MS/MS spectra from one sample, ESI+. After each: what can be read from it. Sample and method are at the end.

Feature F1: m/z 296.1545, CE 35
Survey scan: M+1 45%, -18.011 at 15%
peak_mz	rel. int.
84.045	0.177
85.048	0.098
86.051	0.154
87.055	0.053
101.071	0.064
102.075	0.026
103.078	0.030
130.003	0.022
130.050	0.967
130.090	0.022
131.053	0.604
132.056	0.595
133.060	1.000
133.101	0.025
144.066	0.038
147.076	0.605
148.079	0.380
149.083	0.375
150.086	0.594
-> By mass alone: 147.076 C5H11N2O3+, 101.071 C4H9N2O+, 84.045 C4H6NO+. No formula scored well. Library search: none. Eluted at 7.4 min.

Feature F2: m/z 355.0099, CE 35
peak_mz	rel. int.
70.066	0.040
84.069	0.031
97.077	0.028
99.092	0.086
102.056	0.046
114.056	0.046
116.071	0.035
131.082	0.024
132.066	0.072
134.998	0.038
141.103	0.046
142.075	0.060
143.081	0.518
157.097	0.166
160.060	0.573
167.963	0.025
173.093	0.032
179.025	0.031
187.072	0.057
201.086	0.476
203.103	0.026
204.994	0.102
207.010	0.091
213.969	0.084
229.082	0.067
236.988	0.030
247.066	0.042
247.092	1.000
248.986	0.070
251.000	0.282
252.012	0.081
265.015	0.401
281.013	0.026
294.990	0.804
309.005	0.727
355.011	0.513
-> Precursor loses CH2O2 to 309.005, C2H4O2 to 294.990. By mass alone: 143.081 C6H11N2O2+, 132.066 C5H10NO3+, 99.092 C5H11N2+. No formula scored well. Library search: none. Eluted at 8.2 min.

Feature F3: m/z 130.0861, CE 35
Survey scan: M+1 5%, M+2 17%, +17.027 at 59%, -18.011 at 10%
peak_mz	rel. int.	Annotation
72.047	0.078
84.045	0.339	C4H6NO+ (C2H6O lost)
84.081	1.000	C5H10N+ (CH2O2 lost)
130.086	0.636	C6H12NO2+ (precursor)
-> Likely formula C6H11NO2 ([M+H]+, ion C6H12NO2+). Estimated probability 0.77. Eluted at 11.1 min.
Possible structures for C6H11NO2 [M+H]+ (probability): Pipecolic acid, O=C(O)C1CCCCN1 0.11; 1-(azetidin-1-yl)-2-hydroxypropan-1-one, CC(O)C(=O)N1CCC1 0.03; none of these 0.86

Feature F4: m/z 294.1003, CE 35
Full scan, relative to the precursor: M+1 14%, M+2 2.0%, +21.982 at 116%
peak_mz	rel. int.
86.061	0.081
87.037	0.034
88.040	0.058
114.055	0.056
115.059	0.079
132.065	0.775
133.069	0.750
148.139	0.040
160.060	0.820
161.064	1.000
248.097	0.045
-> Composition C10H17N2O8+; not identified further. The selected precursor is its M+1 isotope peak. Eluted at 11.4 min.

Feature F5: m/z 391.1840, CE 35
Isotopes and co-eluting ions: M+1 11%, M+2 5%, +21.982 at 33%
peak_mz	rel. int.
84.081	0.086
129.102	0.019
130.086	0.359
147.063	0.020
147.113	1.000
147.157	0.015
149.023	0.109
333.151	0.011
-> By mass alone: 147.113 C6H15N2O2+, 84.081 C5H10N+. Formula candidates: C20H27N2O6+ 0.21. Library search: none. Eluted at 12.0 min.

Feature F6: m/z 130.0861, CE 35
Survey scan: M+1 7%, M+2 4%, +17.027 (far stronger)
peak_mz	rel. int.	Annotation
57.833	0.041
65.693	0.039
66.875	0.039
81.135	0.046
84.045	0.176	C4H6NO+ (C2H6O lost)
84.081	1.000	C5H10N+ (CH2O2 lost)
91.287	0.095
92.552	0.050
122.478	0.048
130.086	0.768	C6H12NO2+ (precursor)
-> Likely formula C6H11NO2 ([M+H]+, ion C6H12NO2+). Estimated probability 0.91. Eluted at 14.4 min.
Possible structures for C6H11NO2 [M+H]+ (probability): Pipecolic acid, O=C(O)C1CCCCN1 0.07; cycloleucine, NC1(C(=O)O)CCCC1 0.03; none of these 0.90

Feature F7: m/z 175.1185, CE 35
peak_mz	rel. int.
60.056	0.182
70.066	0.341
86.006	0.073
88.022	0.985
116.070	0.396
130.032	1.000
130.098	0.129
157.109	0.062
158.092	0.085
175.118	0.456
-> Likely Arginine, NC(N)=NCCCC(N)C(=O)O (C6H14N4O2, [M+H]+). Much of the strong signal is not assigned to this ion. The spectrum may be mixed. Eluted at 16.0 min.

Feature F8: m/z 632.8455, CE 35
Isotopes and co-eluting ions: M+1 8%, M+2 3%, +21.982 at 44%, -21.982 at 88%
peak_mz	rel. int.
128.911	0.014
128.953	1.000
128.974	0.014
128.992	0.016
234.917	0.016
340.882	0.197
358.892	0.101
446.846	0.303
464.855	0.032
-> Likely inorganic or metal-containing ion. Estimated probability 0.80. Eluted at 16.3 min.

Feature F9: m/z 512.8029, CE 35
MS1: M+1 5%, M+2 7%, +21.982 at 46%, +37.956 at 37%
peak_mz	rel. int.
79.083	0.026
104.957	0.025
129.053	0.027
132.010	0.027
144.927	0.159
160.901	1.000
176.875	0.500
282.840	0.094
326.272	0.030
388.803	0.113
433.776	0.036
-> Likely inorganic or metal-containing ion. Estimated probability 0.65. Eluted at 17.0 min.

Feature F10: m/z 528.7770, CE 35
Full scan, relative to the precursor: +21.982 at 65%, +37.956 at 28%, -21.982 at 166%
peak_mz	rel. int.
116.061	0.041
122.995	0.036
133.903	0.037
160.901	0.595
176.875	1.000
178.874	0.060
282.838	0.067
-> Likely inorganic or metal-containing ion. Estimated probability 0.65. Eluted at 17.0 min.

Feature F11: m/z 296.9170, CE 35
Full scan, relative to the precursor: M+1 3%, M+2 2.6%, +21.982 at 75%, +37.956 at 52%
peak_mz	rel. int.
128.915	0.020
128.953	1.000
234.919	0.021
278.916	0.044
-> Likely inorganic or metal-containing ion. Estimated probability 0.80. Eluted at 20.2 min.

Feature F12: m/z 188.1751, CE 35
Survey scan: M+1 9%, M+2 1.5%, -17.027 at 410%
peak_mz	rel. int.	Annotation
72.081	0.890	C4H10N+
100.076	1.000	C5H10NO+ (C4H12N2 lost)
117.103	0.147	C5H13N2O+ (C4H9N lost)
135.081	0.097
171.150	0.405	C9H19N2O+ (NH3 lost)
188.176	0.192	C9H22N3O+ (precursor)
-> Likely N1-Acetylspermidine, CC(=O)NCCCNCCCCN or a close isomer (C9H21N3O, [M+H]+). Estimated probability 0.71. Eluted at 20.2 min.
Possible structures for C9H21N3O [M+H]+ (probability): N1-Acetylspermidine, CC(=O)NCCCNCCCCN 0.35; none of these 0.65

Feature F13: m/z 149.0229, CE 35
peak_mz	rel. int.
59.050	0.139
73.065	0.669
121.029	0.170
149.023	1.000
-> Tentative composition C8H5O3+. The spectrum may be mixed. Eluted at 21.8 min.

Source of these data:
Organism or sample type: Mus musculus
MS platform: Thermo Q Exactive Orbitrap
Genotype: wild type dam
Time: embryonic day 15
Treatment: 13C-glucose infusion of dam for 3 hours
Material: maternal serum
Health: normal pregnancy (euglycemic)
Title: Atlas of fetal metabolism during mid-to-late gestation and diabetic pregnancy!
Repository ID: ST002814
